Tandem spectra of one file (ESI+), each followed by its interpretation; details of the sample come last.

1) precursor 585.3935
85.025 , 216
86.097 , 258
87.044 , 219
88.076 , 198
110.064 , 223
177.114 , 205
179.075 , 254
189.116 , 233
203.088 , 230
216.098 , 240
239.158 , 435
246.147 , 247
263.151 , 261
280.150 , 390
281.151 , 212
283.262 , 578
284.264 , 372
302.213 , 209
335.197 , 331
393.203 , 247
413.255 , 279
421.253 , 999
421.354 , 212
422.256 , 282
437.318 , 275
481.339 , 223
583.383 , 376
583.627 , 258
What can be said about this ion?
By mass alone: 88.076 C4H10NO+, 87.044 C4H7O2+, 86.097 C5H12N+. Often a marker: 86.097 (leucine or isoleucine immonium); isomers are possible. Retention 532 s.

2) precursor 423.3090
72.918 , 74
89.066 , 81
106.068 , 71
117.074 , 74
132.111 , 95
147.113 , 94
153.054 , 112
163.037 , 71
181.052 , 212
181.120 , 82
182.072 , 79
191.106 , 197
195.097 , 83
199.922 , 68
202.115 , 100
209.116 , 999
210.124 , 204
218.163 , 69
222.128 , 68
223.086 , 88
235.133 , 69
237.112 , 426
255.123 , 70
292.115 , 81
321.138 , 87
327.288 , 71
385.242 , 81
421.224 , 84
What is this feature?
Ion formula probably C25H43O5+. This scan alone may not settle the call. (p = 0.80). Retention 541 s.
Fragment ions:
  153.054 = C8H9O3+
  163.037 = C9H7O3+
  191.106 = C12H15O2+
  209.116 = C12H17O3+
  235.133 = C14H19O3+
  237.112 = C13H17O4+
  255.123 = C13H19O5+
  327.288 = C20H39O3+

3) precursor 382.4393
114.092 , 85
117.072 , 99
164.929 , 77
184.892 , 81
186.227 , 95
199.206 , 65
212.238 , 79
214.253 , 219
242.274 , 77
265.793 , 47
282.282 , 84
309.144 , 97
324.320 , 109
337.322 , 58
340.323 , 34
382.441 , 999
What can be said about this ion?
Tentatively Didodecyl-dimethylammonium, CCCCCCCCCCCC[N+](C)(C)CCCCCCCCCCCC or a related isomer (C26H56N, [M]+). Retention 560 s.

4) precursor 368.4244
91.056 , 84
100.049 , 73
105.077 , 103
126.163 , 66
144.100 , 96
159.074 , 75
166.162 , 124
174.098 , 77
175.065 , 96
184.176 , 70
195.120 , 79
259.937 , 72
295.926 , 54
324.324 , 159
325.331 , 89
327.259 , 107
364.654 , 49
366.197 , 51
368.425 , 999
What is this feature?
Ion formula probably C25H54N+. This scan alone may not settle the call. Retention 563 s.

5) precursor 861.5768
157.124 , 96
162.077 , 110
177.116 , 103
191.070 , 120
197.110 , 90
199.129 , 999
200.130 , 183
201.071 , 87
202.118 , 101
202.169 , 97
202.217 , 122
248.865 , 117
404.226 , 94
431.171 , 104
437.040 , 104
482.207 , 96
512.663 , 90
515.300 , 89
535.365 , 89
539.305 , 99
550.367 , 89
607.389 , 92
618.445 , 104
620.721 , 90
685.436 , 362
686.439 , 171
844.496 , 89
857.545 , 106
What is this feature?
Ion formula probably C48H82N2O9P+. This scan alone may not settle the call. Retention 567 s.

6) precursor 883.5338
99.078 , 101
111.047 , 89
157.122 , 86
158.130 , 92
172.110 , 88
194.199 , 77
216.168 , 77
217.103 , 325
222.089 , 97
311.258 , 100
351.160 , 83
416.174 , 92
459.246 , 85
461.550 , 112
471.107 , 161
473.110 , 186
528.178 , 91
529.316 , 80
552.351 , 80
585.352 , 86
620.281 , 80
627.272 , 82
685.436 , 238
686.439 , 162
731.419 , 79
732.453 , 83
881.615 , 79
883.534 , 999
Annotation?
Ion formula probably C45H81NaO13P+. Another ion of the same compound would help confirm this. (p = 0.59). Retention 570 s.
Fragment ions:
  157.122 = C9H17O2+
  217.103 = C8H18NaO5+
  311.258 = C19H35O3+
  883.534 = precursor

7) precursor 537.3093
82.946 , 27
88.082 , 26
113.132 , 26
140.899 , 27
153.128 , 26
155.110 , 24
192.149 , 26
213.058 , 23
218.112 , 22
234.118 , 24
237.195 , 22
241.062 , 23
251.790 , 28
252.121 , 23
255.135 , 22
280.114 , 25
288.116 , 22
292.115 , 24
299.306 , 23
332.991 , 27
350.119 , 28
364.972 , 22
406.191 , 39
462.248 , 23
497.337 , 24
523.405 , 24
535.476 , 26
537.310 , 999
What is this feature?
Ion formula probably C31H47NaO4P+. Another ion of the same compound would help confirm this. Retention 575 s.

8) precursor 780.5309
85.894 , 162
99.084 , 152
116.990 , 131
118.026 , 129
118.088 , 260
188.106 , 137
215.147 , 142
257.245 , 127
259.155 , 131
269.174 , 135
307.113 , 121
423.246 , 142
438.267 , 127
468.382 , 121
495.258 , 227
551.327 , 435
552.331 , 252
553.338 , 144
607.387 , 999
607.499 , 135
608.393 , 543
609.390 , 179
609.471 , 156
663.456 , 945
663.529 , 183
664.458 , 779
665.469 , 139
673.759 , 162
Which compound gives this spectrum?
Not annotated. Retention 576 s.

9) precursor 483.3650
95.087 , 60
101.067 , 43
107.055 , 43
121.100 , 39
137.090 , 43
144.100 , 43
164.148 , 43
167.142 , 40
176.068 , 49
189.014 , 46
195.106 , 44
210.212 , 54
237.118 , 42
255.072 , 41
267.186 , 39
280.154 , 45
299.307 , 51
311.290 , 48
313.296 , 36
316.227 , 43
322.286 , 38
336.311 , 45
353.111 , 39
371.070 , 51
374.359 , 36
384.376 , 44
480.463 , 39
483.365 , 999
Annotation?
Ion formula probably C26H52NaO6+. Another ion of the same compound would help confirm this. Retention 581 s.

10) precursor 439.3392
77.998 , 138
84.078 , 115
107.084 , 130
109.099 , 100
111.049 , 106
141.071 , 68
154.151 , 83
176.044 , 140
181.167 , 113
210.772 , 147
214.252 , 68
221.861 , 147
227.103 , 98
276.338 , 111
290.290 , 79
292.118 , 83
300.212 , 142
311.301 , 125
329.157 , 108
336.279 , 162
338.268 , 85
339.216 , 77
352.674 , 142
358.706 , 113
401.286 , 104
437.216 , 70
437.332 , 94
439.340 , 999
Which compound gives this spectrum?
Ion formula probably C24H48NaO5+. Another ion of the same compound would help confirm this. Retention 583 s.

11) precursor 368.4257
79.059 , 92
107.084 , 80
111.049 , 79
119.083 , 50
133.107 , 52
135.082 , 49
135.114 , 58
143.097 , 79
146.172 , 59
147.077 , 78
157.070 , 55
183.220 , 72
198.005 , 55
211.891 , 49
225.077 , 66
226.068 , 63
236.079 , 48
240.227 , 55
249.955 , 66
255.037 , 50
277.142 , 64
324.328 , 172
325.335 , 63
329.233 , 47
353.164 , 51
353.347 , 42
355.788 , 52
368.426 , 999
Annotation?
Ion formula probably C25H54N+. This scan alone may not settle the call. Retention 584 s.

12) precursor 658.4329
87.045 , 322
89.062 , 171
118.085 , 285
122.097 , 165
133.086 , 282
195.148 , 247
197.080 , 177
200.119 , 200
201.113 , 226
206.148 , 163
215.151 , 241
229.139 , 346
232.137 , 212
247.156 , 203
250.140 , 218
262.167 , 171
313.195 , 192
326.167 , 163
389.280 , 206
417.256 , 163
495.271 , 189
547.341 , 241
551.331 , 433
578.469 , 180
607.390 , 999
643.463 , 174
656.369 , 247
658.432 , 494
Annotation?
By mass alone: 122.097 C8H12N+, 118.085 C5H12NO2+, 87.045 C4H7O2+. Retention 585 s.

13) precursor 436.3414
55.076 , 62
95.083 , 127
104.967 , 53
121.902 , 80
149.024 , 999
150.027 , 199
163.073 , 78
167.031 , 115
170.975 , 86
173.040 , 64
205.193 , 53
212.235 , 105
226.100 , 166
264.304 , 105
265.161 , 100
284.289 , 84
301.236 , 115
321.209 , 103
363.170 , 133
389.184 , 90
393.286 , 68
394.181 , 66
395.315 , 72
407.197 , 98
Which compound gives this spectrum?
Ion formula probably C26H46NO4+. Retention 592 s.

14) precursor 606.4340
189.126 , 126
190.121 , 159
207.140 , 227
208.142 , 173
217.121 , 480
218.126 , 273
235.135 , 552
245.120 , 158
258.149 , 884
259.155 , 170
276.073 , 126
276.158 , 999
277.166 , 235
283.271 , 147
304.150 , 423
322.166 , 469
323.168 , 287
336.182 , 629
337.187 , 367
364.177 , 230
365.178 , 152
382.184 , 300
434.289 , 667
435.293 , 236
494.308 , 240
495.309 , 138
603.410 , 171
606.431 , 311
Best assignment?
Unassigned. Retention 598 s.

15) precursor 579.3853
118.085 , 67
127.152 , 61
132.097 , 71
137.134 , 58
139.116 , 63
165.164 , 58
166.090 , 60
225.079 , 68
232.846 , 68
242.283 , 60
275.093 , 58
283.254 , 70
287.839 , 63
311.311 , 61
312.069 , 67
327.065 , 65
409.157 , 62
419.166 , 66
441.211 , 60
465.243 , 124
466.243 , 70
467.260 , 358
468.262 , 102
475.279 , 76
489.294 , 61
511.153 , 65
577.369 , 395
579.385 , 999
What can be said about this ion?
By mass alone: 165.164 C12H21+, 118.085 C5H12NO2+. Retention 599 s.

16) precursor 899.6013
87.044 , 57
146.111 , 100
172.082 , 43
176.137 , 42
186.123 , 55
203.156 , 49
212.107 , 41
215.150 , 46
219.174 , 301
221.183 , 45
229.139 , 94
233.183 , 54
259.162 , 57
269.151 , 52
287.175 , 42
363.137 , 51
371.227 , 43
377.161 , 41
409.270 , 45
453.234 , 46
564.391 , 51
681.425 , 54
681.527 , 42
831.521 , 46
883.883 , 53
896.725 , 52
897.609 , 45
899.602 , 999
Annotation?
By mass alone: 87.044 C4H7O2+. Retention 610 s.

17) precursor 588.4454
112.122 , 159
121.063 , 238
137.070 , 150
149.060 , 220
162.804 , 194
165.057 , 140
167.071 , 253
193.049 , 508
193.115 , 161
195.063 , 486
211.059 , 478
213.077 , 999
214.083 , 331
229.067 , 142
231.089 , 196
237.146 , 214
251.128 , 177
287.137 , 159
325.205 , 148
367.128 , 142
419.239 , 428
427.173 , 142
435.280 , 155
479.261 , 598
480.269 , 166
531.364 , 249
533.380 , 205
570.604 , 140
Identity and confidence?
Ion formula probably C32H62NO8+. Another ion of the same compound would help confirm this. Retention 612 s.

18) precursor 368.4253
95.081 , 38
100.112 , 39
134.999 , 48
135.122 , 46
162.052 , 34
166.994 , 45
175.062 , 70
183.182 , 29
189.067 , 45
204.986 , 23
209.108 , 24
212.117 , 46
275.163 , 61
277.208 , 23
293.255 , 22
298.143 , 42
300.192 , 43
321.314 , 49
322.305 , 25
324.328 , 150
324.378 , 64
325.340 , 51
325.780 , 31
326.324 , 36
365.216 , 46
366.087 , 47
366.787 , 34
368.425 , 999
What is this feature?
Ion formula probably C25H54N+. Retention 616 s.

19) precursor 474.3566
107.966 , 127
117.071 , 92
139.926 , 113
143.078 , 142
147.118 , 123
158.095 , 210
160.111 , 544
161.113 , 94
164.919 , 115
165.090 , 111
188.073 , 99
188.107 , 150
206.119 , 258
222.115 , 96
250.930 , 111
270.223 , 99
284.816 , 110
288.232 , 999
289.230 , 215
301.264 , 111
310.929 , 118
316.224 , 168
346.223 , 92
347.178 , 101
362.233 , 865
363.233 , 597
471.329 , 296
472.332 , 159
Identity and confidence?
Ion formula probably C29H48NO4+. Class: Piperidines. (p = 0.81). Retention 622 s.
Fragment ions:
  147.118 = C11H15+
  158.095 = C11H12N+
  160.111 = C11H14N+
  165.090 = C10H13O2+
  188.107 = C12H14NO+
  206.119 = C12H16NO2+
  288.232 = C19H30NO+
  316.224 = C20H30NO2+
  362.233 = C21H32NO4+

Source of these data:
Species: Pseudomonas aeruginosa
Instrument: maXis
Preparation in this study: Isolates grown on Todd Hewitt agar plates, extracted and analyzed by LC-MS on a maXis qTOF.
Medium: Todd Hewitt agar
Material: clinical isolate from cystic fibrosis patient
Title: CF Strains Todd Hewitt Agar
Accession: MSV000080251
